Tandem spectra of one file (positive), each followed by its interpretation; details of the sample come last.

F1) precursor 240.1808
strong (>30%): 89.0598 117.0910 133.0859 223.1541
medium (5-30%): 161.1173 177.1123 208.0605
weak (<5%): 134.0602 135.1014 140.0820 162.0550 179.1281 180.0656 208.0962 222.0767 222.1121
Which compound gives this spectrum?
Tentatively 3,6,9,12-Tetraoxatetradecan-1-ol, CCOCCOCCOCCOCCO (C10H22O5, [M+NH4]+). Retention 3.6 min.
Fragment ions: 89.0598: C4H9O2+ | 117.0910: C6H13O2+ | 135.1014: C6H15O3+ | 161.1173: C8H17O3+ (C2H9NO2 lost) | 177.1123: C8H17O4+ (C2H9NO lost) | 179.1281: C8H19O4+ (C2H7NO lost) | 223.1541: C10H23O5+ (NH3 lost)
Possible structures for C10H22O5 [M+NH4]+ (probability): 3,6,9,12-Tetraoxatetradecan-1-ol, CCOCCOCCOCCOCCO (0.69) | something else (0.31)

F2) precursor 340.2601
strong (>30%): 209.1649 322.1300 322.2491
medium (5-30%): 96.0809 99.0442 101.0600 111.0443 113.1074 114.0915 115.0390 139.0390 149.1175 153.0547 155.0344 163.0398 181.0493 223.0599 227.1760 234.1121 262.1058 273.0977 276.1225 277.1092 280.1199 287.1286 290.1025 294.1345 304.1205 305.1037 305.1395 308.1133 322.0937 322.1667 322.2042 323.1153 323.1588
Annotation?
Losses from the precursor: H2O to 322.2491. Small ions: 153.0547 C8H9O3+, 149.1175 C7H17O3+, 139.0390 C7H7O3+, 115.0390 C5H7O3+, 114.0915 C6H12NO+, 113.1074 C6H13N2+, 111.0443 C6H7O2+, 101.0600 C5H9O2+, 99.0442 C5H7O2+, 96.0809 C6H10N+. No formula scored well. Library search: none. Retention 3.8 min.

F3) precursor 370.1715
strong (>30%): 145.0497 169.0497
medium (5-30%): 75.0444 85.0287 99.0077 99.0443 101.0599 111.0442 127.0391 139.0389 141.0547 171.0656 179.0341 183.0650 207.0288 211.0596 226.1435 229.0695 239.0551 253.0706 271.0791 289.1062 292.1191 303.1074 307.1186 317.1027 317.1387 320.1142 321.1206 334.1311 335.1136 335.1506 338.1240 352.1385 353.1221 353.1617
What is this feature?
Likely formula C14H24O10 ([M+NH4]+, ion C14H28NO10+). Retention 3.7 min.
Fragment ions: 75.0444: C3H7O2+ | 85.0287: C4H5O2+ | 99.0077: C4H3O3+ | 99.0443: C5H7O2+ | 101.0599: C5H9O2+ | 111.0442: C6H7O2+ | 127.0391: C6H7O3+ | 139.0389: C7H7O3+ | 141.0547: C7H9O3+ | 145.0497: C6H9O4+ | 169.0497: C8H9O4+ | 171.0656: C8H11O4+ | 179.0341: C9H7O4+ | 183.0650: C9H11O4+ | 226.1435: C12H20NO3+ | 239.0551: C11H11O6+ | 253.0706: C12H13O6+ | 303.1074: C13H19O8+ (CH9NO2 lost)

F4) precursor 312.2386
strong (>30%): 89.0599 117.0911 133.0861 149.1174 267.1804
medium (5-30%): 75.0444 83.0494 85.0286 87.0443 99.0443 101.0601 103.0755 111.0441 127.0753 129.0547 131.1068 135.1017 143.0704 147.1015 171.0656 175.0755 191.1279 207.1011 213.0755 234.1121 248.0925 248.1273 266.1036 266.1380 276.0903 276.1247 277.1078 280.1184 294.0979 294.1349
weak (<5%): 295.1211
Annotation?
Likely formula C14H30O6 ([M+NH4]+, ion C14H34NO6+). Retention 3.7 min.
Fragment ions: 75.0444: C3H7O2+ | 83.0494: C5H7O+ | 85.0286: C4H5O2+ | 87.0443: C4H7O2+ | 89.0599: C4H9O2+ | 99.0443: C5H7O2+ | 101.0601: C5H9O2+ | 103.0755: C5H11O2+ | 111.0441: C6H7O2+ | 117.0911: C6H13O2+ | 127.0753: C7H11O2+ | 129.0547: C6H9O3+ | 131.1068: C7H15O2+ | 133.0861: C6H13O3+ | 135.1017: C6H15O3+ | 143.0704: C7H11O3+ | 147.1015: C7H15O3+ | 149.1174: C7H17O3+ | 267.1804: C12H27O6+ (C2H7N lost)

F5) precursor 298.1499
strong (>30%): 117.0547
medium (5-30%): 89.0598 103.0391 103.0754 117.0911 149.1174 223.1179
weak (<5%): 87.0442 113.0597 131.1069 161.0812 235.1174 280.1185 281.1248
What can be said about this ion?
Tentatively COC(=O)COCCOCCOCCOCC(=O)O (C11H20O8, [M+NH4]+). Likely class: Carboxylic acids and derivatives. Retention 3.5 min.
Fragment ions: 89.0598: C4H9O2+ | 103.0391: C4H7O3+ | 103.0754: C5H11O2+ | 117.0547: C5H9O3+ | 117.0911: C6H13O2+ | 131.1069: C7H15O2+ | 149.1174: C7H17O3+ | 161.0812: C7H13O4+ | 223.1179: C9H19O6+ (C2H5NO2 lost) | 235.1174: C10H19O6+ (CH5NO2 lost)
Possible structures for C11H20O8 [M+NH4]+ (probability): COC(=O)COCCOCCOCCOCC(=O)O (0.55) | something else (0.45)

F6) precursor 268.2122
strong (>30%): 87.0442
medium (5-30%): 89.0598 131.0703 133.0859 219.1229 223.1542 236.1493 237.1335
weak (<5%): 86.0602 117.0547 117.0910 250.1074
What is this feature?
Likely formula C12H26O5 ([M+NH4]+, ion C12H30NO5+). Retention 3.6 min.
Fragment ions: 87.0442: C4H7O2+ | 89.0598: C4H9O2+ | 117.0910: C6H13O2+ | 131.0703: C6H11O3+ | 133.0859: C6H13O3+ | 223.1542: C10H23O5+ (C2H7N lost)

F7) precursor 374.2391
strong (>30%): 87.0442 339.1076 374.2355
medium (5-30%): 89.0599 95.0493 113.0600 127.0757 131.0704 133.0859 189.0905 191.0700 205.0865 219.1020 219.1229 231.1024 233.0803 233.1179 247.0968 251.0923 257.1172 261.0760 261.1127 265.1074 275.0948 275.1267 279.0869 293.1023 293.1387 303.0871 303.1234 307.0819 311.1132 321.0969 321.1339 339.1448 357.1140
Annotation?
Best ion formula, uncertain: C15H36NO9+. This ion alone may not settle the call. Retention 3.5 min.

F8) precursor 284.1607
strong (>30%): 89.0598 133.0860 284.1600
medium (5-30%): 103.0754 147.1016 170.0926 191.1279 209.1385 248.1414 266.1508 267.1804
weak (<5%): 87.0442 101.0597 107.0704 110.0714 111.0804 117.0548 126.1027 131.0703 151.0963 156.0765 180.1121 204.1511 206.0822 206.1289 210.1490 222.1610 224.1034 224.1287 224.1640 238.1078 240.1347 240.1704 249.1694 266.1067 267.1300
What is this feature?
Best ion formula, uncertain: C13H22N3O4+. Retention 3.6 min.
Fragment ions: 87.0442: C4H7O2+ | 89.0598: C4H9O2+ | 103.0754: C5H11O2+ | 133.0860: C6H13O3+ | 147.1016: C7H15O3+ | 151.0963: C6H15O4+ | 156.0765: C6H10N3O2+ | 170.0926: C7H12N3O2+ | 191.1279: C9H19O4+ (C4H3N3 lost) | 266.1508: C13H20N3O3+ (H2O lost) | 284.1600: precursor

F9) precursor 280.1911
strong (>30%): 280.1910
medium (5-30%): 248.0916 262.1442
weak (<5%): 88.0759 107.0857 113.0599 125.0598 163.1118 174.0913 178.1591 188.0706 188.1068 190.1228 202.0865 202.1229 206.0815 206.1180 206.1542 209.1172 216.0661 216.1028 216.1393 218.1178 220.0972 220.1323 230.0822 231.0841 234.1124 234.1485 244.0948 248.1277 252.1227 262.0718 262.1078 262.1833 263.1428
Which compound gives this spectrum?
Best ion formula, uncertain: C16H26NO3+. Retention 3.5 min.

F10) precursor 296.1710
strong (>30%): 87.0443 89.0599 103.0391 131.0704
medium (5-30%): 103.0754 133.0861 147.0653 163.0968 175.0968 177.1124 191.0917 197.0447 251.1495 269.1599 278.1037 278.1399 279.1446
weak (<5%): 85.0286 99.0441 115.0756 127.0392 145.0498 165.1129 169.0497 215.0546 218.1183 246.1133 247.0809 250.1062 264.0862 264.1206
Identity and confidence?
Tentatively 1,4,7,10,13,16-hexaoxacyclooctadecan-2-one, O=C1COCCOCCOCCOCCOCCO1 (C12H22O7, [M+NH4]+). Retention 3.7 min.
Fragment ions: 87.0443: C4H7O2+ | 89.0599: C4H9O2+ | 103.0391: C4H7O3+ | 103.0754: C5H11O2+ | 131.0704: C6H11O3+ | 133.0861: C6H13O3+ | 145.0498: C6H9O4+ | 147.0653: C6H11O4+ | 163.0968: C7H15O4+ | 165.1129: C7H17O4+ | 175.0968: C8H15O4+ | 177.1124: C8H17O4+ | 191.0917: C8H15O5+ | 251.1495: C11H23O6+ (CH3NO lost) | 269.1599: C11H25O7+ (HCN lost) | 279.1446: C12H23O7+ (NH3 lost)
Possible structures for C12H22O7 [M+NH4]+ (probability): 1,4,7,10,13,16-hexaoxacyclooctadecan-2-one, O=C1COCCOCCOCCOCCOCCO1 (0.65) | something else (0.35)

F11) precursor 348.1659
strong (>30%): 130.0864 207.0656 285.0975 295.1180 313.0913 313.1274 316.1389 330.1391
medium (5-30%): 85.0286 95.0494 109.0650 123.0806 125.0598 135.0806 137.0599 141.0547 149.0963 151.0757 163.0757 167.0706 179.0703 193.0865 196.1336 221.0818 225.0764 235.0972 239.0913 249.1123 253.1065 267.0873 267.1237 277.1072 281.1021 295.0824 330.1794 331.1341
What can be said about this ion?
Best ion formula, uncertain: C15H26NO8+. Retention 3.7 min.
Fragment ions: 85.0286: C4H5O2+ | 95.0494: C6H7O+ | 109.0650: C7H9O+ | 123.0806: C8H11O+ | 125.0598: C7H9O2+ | 135.0806: C9H11O+ | 137.0599: C8H9O2+ | 141.0547: C7H9O3+ | 149.0963: C10H13O+ | 151.0757: C9H11O2+ | 163.0757: C10H11O2+ | 167.0706: C9H11O3+ | 179.0703: C10H11O3+ | 196.1336: C11H18NO2+ | 221.0818: C12H13O4+ | 235.0972: C13H15O4+ | 239.0913: C12H15O5+ | 249.1123: C14H17O4+ (CH9NO4 lost) | 253.1065: C13H17O5+ (C2H9NO3 lost) | 267.0873: C13H15O6+ (C2H11NO2 lost) | 267.1237: C14H19O5+ (CH7NO3 lost) | 277.1072: C15H17O5+ (H9NO3 lost) | 281.1021: C14H17O6+ (CH9NO2 lost) | 285.0975: C13H17O7+ (C2H9NO lost) | 295.1180: C15H19O6+ (2 H2O + NH3 lost) | 313.1274: C15H21O7+ (H2O + NH3 lost) | 316.1389: C14H22NO7+ (CH4O lost)

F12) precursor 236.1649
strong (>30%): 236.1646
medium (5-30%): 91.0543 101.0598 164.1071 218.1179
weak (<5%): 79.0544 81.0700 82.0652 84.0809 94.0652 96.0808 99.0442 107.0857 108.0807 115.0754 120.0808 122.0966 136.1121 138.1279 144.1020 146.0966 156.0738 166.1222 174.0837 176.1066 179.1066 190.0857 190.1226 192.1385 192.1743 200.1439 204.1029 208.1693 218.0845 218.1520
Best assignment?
Ion formula C14H22NO2+; adduct and structure open. Retention 3.5 min.
Fragment ions: 82.0652: C5H8N+ | 84.0809: C5H10N+ | 91.0543: C7H7+ | 94.0652: C6H8N+ | 99.0442: C5H7O2+ | 101.0598: C5H9O2+ | 120.0808: C8H10N+ | 122.0966: C8H12N+ | 136.1121: C9H14N+ | 144.1020: C7H14NO2+ (C7H8 lost) | 164.1071: C10H14NO+ (C4H8O lost) | 176.1066: C11H14NO+ (C3H8O lost) | 190.1226: C12H16NO+ (C2H6O lost) | 208.1693: C13H22NO+ (CO lost) | 236.1646: precursor
Possible structures (probability): benzyl-(4-methoxy-4-oxobutyl)-dimethylazanium, COC(=O)CCC[N+](C)(C)Cc1ccccc1 as [M]+ (0.24) | 5-(1-phenylpropan-2-ylamino)pentanoic acid, CC(Cc1ccccc1)NCCCCC(=O)O as [M+H]+ (0.05) | something else (0.71)

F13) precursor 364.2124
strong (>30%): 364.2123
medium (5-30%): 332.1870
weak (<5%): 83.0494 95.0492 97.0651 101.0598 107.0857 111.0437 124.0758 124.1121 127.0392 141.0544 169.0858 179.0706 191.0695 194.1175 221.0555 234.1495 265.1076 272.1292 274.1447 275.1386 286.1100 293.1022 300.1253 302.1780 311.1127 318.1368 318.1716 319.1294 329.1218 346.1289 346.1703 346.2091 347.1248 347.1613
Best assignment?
Likely formula C20H29NO5 ([M+H]+, ion C20H30NO5+). Retention 3.5 min.

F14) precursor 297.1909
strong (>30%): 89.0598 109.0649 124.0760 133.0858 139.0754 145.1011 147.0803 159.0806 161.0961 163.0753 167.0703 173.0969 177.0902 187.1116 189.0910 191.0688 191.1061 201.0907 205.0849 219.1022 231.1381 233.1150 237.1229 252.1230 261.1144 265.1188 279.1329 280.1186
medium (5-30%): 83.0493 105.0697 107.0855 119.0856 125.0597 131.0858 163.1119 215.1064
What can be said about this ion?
Small ions: 133.0858 C6H13O3+, 124.0760 C7H10NO+, 89.0598 C4H9O2+, 83.0493 C5H7O+. No formula scored well. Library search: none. Retention 3.5 min.

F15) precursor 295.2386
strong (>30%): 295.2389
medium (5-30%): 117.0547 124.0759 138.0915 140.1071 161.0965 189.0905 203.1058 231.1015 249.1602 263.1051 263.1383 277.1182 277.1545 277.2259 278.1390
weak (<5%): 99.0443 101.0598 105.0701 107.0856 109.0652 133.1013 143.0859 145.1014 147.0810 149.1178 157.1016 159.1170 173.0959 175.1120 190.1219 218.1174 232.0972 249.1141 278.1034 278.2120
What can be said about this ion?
Best ion formula, uncertain: C17H31N2O2+. Retention 3.7 min.

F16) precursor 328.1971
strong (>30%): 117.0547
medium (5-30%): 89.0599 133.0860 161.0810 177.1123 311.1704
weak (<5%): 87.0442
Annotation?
[M+NH4]+ of C13H26O8, probably COC(=O)COCCOCCOCCOCCOCCO. Retention 3.8 min.
Fragment ions: 89.0599: C4H9O2+ (*CCOCCO) | 117.0547: C5H9O3+ | 133.0860: C6H13O3+ (*CCOCCOCCO) | 161.0810: C7H13O4+ | 177.1123: C8H17O4+ (*CCOCCOCCOCCO) | 311.1704: C13H27O8+ (NH3 lost)
Possible structures for C13H26O8 [M+NH4]+ (probability): COC(=O)COCCOCCOCCOCCOCCO (0.73) | something else (0.27)

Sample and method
Source given for the study: environmental samples
Instrument: Q Exactive
Study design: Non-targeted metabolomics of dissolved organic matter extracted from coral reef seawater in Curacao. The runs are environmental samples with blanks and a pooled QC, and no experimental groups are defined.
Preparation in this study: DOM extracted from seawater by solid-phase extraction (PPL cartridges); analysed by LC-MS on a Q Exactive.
Extract: solid-phase extraction (PPL)
Setting: coral reef
Method: Q Exactive LC-MS
Material: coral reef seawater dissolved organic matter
Study: DOM - Curacao Coral Reef
